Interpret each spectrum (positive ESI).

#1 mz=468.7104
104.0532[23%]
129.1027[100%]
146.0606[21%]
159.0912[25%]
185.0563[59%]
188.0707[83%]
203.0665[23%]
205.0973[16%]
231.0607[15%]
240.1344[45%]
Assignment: Fragments with one fitting formula: 129.1027 C6H13N2O+. Eluted at 240 s.

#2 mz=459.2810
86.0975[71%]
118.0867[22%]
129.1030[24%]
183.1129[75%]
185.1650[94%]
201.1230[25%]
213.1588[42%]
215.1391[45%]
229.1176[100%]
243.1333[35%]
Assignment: Main product ions: 215.1391 C10H19N2O3+, 201.1230 C9H17N2O3+, 185.1650 C10H21N2O+, 183.1129 C9H15N2O2+, 129.1030 C6H13N2O+, 86.0975 C5H12N+. Likely formula C21H38N4O7 ([M+H]+, ion C21H39N4O7+). (p = 0.95). Eluted at 232 s.

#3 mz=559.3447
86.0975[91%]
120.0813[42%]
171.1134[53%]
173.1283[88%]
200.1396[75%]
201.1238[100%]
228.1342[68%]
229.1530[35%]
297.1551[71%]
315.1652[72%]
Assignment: Fragments: 201.1238 C9H17N2O3+, 173.1283 C8H17N2O2+, 86.0975 C5H12N+. Best ion formula, uncertain: C25H47N6O8+. (p = 0.55). Eluted at 245 s.

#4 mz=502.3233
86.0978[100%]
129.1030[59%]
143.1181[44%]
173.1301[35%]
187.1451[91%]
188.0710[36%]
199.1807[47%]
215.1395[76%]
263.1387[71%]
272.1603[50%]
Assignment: Likely formula C23H43N5O7 ([M+H]+, ion C23H44N5O7+). A better scan would help confirm this. (p = 0.92). Eluted at 249 s.

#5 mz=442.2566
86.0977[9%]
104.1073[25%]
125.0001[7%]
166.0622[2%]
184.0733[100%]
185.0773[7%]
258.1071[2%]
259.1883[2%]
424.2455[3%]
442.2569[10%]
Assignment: Fragment formulas: 184.0733 C5H15NO4P+, 125.0001 C2H6O4P+, 104.1073 C5H14NO+, 86.0977 C5H12N+. Tentatively the lipid LPC 11:0;O (C19H40NO8P, [M+H]+). (p = 0.62). Eluted at 263 s.

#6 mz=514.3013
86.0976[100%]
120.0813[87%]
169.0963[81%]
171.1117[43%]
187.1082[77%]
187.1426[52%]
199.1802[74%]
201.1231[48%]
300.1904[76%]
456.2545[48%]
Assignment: Fragments with one fitting formula: 120.0813 C8H10N+. Eluted at 239 s.

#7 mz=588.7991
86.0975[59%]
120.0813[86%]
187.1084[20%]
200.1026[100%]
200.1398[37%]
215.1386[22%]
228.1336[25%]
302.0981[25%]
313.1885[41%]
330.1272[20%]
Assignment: Fragments with one fitting formula: 120.0813 C8H10N+. Eluted at 256 s.

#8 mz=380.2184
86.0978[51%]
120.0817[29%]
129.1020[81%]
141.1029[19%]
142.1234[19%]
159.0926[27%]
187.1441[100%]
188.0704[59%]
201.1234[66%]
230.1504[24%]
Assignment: Main product ions: 187.1441 C9H19N2O2+, 129.1020 C6H13N2O+. Best ion formula, uncertain: C19H30N3O5+. (p = 0.54). Eluted at 239 s.
Possible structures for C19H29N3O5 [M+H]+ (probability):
  Thr-Ile-Phe, CCC(C)C(NC(=O)C(N)C(C)O)C(=O)NC(Cc1ccccc1)C(=O)O: 0.08
  Thr-Leu-Phe, CC(C)CC(NC(=O)C(N)C(C)O)C(=O)NC(Cc1ccccc1)C(=O)O: 0.07
  Leu-Thr-Phe, CC(C)CC(N)C(=O)NC(C(=O)NC(Cc1ccccc1)C(=O)O)C(C)O: 0.04
  not listed: 0.81

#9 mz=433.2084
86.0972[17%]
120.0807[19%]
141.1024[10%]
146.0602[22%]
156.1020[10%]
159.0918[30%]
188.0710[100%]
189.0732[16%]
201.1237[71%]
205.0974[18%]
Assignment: Main product ions: 201.1237 C9H17N2O3+, 188.0710 C11H10NO2+. Tentatively CCC(C)C(N)C(=O)NC(CC(=O)O)C(=O)NC(Cc1c[nH]c2ccccc12)C(=O)O or a related isomer (C21H28N4O6, [M+H]+). (p = 0.51). Eluted at 250 s.

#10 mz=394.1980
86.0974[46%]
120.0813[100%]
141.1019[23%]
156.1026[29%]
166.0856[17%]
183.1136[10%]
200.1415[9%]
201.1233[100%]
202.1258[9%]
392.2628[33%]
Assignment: Main product ions: 201.1233 C9H17N2O3+, 120.0813 C8H10N+. Tentatively Leu-Asp-Phe, CC(C)CC(N)C(=O)NC(CC(=O)O)C(=O)NC(Cc1ccccc1)C(=O)O or a related isomer (C19H27N3O6, [M+H]+). (p = 0.52). Eluted at 244 s.

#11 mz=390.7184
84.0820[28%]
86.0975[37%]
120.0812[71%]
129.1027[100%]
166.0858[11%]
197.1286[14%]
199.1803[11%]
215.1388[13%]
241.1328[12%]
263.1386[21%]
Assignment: Fragments with one fitting formula: 129.1027 C6H13N2O+, 120.0812 C8H10N+. Eluted at 258 s.

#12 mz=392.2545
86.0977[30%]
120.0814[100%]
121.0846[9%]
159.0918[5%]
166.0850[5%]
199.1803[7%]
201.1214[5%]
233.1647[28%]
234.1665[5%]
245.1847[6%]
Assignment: Main product ions: 233.1647 C14H21N2O+, 199.1803 C11H23N2O+, 159.0918 C10H11N2+, 120.0814 C8H10N+, 86.0977 C5H12N+. Tentatively Phe-Leu-Ile, CCC(C)C(NC(=O)C(CC(C)C)NC(=O)C(N)Cc1ccccc1)C(=O)O or a related isomer (C21H33N3O4, [M+H]+). Likely class: Polypeptides. (p = 0.52). Eluted at 262 s.

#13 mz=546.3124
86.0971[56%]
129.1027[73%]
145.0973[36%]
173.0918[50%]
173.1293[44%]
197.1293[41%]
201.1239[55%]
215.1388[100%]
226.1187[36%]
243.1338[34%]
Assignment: Fragments with one fitting formula: 173.1293 C8H17N2O2+, 145.0973 C6H13N2O2+, 129.1027 C6H13N2O+, 86.0971 C5H12N+. Eluted at 236 s.

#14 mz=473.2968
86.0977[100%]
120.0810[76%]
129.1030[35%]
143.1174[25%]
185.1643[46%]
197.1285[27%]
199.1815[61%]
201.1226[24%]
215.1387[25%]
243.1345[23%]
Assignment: Likely formula C22H40N4O7 ([M+H]+, ion C22H41N4O7+). A better scan would help confirm this. (p = 0.92). Eluted at 249 s.

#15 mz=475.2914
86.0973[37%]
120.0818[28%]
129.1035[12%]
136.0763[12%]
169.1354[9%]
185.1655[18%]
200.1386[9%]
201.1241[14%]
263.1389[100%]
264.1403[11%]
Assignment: Main product ions: 263.1389 C14H19N2O3+, 185.1655 C10H21N2O+, 120.0818 C8H10N+, 86.0973 C5H12N+. Best ion formula, uncertain: C25H39N4O5+. (p = 0.68). Eluted at 259 s.

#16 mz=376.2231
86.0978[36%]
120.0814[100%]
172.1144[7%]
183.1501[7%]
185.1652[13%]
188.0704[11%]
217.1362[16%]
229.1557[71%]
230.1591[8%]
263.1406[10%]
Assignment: Fragments with one fitting formula: 120.0814 C8H10N+. Eluted at 248 s.

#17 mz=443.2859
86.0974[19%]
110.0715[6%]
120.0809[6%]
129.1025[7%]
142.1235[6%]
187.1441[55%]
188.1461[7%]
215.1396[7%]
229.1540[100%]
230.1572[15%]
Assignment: Assigned ions: 215.1396 C10H19N2O3+, 187.1441 C9H19N2O2+, 142.1235 C8H16NO+, 129.1025 C6H13N2O+, 120.0809 C8H10N+, 86.0974 C5H12N+. Likely formula C21H38N4O6 ([M+H]+, ion C21H39N4O6+). Eluted at 238 s.

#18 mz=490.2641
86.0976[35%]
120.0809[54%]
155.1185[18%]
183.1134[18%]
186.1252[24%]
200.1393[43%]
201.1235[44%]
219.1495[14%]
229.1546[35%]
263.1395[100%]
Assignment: Fragments: 263.1395 C14H19N2O3+, 229.1546 C11H21N2O3+, 201.1235 C9H17N2O3+, 200.1393 C9H18N3O2+, 120.0809 C8H10N+, 86.0976 C5H12N+. Likely formula C24H35N5O6 ([M+H]+, ion C24H36N5O6+). (p = 0.89). Eluted at 250 s.

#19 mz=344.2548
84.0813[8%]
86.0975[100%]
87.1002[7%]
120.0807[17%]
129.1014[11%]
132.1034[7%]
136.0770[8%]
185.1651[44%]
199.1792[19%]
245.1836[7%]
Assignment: Likely formula C17H33N3O4 ([M+H]+, ion C17H34N3O4+). Likely class: Polypeptides. A better scan would help confirm this. (p = 0.92). Eluted at 242 s.

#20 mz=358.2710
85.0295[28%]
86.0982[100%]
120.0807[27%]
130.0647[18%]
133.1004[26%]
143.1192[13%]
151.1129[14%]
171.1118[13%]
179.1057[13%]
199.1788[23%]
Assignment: Best ion formula, uncertain: C18H36N3O4+. A better scan would help confirm this. Eluted at 252 s.

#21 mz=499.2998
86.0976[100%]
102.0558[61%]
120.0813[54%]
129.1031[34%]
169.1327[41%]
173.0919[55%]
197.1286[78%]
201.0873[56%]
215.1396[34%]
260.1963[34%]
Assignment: Fragments with one fitting formula: 129.1031 C6H13N2O+, 120.0813 C8H10N+, 102.0558 C4H8NO2+. Eluted at 241 s.

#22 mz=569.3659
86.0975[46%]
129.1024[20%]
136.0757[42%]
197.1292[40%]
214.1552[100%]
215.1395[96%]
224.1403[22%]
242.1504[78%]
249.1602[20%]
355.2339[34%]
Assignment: Fragment formulas: 242.1504 C11H20N3O3+, 215.1395 C10H19N2O3+, 214.1552 C10H20N3O2+, 86.0975 C5H12N+. Likely formula C27H48N6O7 ([M+H]+, ion C27H49N6O7+). (p = 0.74). Eluted at 251 s.

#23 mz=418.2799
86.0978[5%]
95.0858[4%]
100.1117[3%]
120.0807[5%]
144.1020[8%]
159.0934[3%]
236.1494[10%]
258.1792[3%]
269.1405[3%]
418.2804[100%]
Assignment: Tentative formulas, best first: C21H40NO7+ (57% of fragment height). If C21H40NO7+: fragment formulas: 236.1494 C10H22NO5+, 95.0858 C7H11+. Eluted at 277 s.

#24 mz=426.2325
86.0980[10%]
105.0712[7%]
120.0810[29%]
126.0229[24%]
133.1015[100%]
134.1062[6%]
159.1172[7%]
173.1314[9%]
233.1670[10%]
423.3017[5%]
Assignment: Fragments with one fitting formula: 159.1172 C12H15+, 133.1015 C10H13+, 120.0810 C8H10N+. Eluted at 268 s.

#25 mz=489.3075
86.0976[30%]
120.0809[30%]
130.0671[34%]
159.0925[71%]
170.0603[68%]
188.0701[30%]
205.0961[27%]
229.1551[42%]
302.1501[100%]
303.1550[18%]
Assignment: Likely formula C26H40N4O5 ([M+H]+, ion C26H41N4O5+). A better scan would help confirm this. (p = 0.92). Eluted at 265 s.

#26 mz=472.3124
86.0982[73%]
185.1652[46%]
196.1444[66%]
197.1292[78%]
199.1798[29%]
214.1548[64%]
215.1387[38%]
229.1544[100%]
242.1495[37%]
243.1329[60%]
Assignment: Best ion formula, uncertain: C22H42N5O6+. A better scan would help confirm this. (p = 0.73). Eluted at 244 s.

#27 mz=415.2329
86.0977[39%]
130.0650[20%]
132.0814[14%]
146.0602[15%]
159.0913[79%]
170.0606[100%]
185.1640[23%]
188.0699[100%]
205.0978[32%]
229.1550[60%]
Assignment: Fragments with one fitting formula: 146.0602 C9H8NO+, 132.0814 C9H10N+. Eluted at 254 s.

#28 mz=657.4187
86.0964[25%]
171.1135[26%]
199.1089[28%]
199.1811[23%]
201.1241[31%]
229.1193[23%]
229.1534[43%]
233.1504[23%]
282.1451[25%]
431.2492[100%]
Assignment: Fragments: 201.1241 C9H17N2O3+, 199.1089 C9H15N2O3+. Best ion formula, uncertain: C31H57N6O9+. (p = 0.61). Eluted at 247 s.
Possible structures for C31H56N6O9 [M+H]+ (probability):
  CCC(C)C(NC(=O)C(C)NC(=O)C(CC(C)C)NC(=O)C(CC(C)C)NC(=O)C(CC(=O)O)NC(=O)C(N)CC(C)C)C(=O)O: 0.10
  CCC(C)C(N)C(=O)NC(C(=O)NC(CC(=O)O)C(=O)NC(C)C(=O)NC(CC(C)C)C(=O)NC(C(=O)O)C(C)CC)C(C)CC (in silico): 0.06
  not listed: 0.84

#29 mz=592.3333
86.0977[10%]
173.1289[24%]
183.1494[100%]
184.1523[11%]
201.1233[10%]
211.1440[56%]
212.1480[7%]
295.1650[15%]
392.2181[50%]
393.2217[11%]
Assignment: Fragments: 392.2181 C20H30N3O5+, 211.1440 C11H19N2O2+, 201.1233 C9H17N2O3+, 183.1494 C10H19N2O+, 173.1289 C8H17N2O2+. Tentatively CC(C)CC(N)C(=O)NC(Cc1ccc(O)cc1)C(=O)N1CCCC1C(=O)NC(CC(C)C)C(=O)NC(CO)C(=O)O or a related isomer (C29H45N5O8, [M+H]+). (p = 0.52). Eluted at 235 s.

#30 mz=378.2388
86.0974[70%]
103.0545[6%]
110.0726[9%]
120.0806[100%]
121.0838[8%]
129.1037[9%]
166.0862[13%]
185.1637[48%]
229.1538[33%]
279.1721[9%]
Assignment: Assigned ions: 166.0862 C9H12NO2+, 120.0806 C8H10N+, 86.0974 C5H12N+. Tentatively Phe-Leu-Val, CC(C)CC(NC(=O)C(N)Cc1ccccc1)C(=O)NC(C(=O)O)C(C)C or a related isomer (C20H31N3O4, [M+H]+). (p = 0.52). Eluted at 252 s.

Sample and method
Species: Kyphosus hawaiiensis
MS platform: maXis
Preparation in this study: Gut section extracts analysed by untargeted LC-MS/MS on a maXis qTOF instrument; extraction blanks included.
Material: gut (foregut or midgut)
Setting: farmed
Treatment: Sargassum diet
Title: Kyphosid gut samples from Kona monodiet trials Feb 2020
Keywords: fish, seaweed, digestion, metabolomics
